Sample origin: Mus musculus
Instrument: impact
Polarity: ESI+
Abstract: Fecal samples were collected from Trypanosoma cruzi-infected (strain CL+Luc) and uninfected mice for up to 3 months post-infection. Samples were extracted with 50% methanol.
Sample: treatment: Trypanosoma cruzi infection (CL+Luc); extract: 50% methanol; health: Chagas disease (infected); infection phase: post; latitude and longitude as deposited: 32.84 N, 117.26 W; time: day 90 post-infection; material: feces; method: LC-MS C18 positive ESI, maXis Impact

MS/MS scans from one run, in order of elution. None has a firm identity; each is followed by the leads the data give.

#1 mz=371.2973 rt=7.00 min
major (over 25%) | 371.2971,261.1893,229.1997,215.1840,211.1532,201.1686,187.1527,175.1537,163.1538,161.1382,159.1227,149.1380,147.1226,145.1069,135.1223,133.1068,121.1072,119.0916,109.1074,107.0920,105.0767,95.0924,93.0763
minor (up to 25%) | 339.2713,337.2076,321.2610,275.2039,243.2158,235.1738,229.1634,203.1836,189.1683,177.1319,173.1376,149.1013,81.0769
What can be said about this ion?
Tentative composition C25H39O2+. A better scan would help confirm this. Much of the strong signal is not assigned to this ion.

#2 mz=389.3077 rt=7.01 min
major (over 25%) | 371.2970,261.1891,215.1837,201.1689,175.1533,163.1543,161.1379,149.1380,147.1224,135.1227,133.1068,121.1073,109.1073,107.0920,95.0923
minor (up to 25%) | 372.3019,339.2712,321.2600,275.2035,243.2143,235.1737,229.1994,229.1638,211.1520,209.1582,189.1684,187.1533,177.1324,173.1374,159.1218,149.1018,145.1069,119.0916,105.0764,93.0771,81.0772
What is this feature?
The ion is C25H41O3+. A better scan would help confirm this. Much of the strong signal is not assigned to this ion.

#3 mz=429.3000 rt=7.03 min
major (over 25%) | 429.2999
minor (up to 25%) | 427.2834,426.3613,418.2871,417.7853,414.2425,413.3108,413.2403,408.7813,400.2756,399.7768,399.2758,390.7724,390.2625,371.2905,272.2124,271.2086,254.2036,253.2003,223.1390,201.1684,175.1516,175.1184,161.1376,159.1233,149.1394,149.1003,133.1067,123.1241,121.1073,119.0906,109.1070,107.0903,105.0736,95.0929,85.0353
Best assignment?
[M+Na]+ of C25H42O4; a weak lead is COC(=O)CCC(C)C1CCC2C3C(O)CC4CC(O)CCC4(C)C3CCC12C or something close to it.

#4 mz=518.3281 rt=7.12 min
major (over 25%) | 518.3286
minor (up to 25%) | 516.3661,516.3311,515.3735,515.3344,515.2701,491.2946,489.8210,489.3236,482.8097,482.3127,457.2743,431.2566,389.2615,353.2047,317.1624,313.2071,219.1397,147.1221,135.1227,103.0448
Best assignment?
Tentative composition C26H49NO7P+. A better scan would help confirm this.

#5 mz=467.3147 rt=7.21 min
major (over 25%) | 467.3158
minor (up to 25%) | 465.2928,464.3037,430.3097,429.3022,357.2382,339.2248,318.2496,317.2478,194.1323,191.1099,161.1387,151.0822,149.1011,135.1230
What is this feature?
Tentative composition C28H44NaO4+. A better scan would help confirm this.

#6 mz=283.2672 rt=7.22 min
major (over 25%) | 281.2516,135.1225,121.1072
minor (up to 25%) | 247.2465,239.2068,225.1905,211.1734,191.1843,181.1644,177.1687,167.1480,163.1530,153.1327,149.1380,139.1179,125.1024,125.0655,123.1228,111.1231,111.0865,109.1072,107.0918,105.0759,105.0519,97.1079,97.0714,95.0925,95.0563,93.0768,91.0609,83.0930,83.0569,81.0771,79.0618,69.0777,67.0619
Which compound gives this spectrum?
Tentative composition C18H35O2+. Much of the strong signal is not assigned to this ion.

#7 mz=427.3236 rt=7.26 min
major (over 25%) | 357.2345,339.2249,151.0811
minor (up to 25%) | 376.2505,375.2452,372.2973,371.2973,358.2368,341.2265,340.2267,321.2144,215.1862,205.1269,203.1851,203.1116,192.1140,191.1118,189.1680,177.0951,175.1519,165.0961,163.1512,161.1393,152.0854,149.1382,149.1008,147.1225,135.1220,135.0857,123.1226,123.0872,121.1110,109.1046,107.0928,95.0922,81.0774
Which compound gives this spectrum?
Tentative composition C28H43O3+. Much of the strong signal is not assigned to this ion.

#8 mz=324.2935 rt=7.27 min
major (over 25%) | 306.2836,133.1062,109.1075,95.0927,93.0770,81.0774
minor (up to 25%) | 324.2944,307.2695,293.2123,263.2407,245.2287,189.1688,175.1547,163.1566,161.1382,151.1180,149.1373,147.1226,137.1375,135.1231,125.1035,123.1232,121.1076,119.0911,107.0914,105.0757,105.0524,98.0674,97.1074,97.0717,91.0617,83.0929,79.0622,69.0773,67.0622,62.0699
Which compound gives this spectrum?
Tentative composition C20H38NO2+. A better scan would help confirm this.

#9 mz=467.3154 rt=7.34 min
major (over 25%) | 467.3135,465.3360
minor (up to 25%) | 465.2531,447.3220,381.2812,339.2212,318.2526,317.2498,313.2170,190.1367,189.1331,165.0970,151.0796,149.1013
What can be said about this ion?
Tentative composition C28H44NaO4+. A better scan would help confirm this. Much of the strong signal is not assigned to this ion.

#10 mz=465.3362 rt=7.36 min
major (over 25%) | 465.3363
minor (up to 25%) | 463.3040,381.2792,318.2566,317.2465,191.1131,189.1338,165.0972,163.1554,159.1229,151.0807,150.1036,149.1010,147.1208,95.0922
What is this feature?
Tentative composition C29H46NaO3+. Another ion of the same compound would help confirm this.

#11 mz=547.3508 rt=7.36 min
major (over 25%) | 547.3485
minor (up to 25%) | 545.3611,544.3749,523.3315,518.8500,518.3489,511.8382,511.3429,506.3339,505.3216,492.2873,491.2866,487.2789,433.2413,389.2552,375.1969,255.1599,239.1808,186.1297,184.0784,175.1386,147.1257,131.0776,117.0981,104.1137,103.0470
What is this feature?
Precursor loses C4H8 to 491.2866. By mass alone: 147.1257 C5H15N4O+.

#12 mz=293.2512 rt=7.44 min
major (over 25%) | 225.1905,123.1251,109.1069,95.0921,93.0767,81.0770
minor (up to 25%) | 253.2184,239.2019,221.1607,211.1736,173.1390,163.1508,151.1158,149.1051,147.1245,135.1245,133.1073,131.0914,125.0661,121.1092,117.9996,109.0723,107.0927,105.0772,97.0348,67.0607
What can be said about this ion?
Tentative composition C19H33O2+. A better scan would help confirm this. Much of the strong signal is not assigned to this ion.

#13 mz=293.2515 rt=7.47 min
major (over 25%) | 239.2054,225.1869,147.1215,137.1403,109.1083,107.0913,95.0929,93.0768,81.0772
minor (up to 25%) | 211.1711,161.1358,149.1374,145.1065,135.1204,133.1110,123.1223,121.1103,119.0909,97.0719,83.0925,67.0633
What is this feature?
The ion is C19H33O2+. A better scan would help confirm this. Much of the strong signal is not assigned to this ion.

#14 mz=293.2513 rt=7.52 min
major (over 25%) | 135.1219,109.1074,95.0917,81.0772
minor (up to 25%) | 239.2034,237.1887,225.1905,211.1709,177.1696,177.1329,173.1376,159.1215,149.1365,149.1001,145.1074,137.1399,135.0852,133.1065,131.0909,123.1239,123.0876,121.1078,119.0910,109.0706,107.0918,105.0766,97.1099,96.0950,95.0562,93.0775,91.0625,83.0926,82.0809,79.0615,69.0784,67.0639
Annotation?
C19H33O2+; most likely C19H32O2 as [M+H]+. No structure assigned. Much of the strong signal is not assigned to this ion.

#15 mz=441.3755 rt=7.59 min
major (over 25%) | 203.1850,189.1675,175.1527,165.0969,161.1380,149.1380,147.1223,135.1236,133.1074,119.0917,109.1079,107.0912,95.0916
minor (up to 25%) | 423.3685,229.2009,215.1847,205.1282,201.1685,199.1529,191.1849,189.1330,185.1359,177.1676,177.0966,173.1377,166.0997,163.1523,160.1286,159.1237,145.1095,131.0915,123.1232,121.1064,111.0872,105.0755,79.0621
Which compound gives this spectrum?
The ion is C30H49O2+. A better scan would help confirm this. Much of the strong signal is not assigned to this ion.
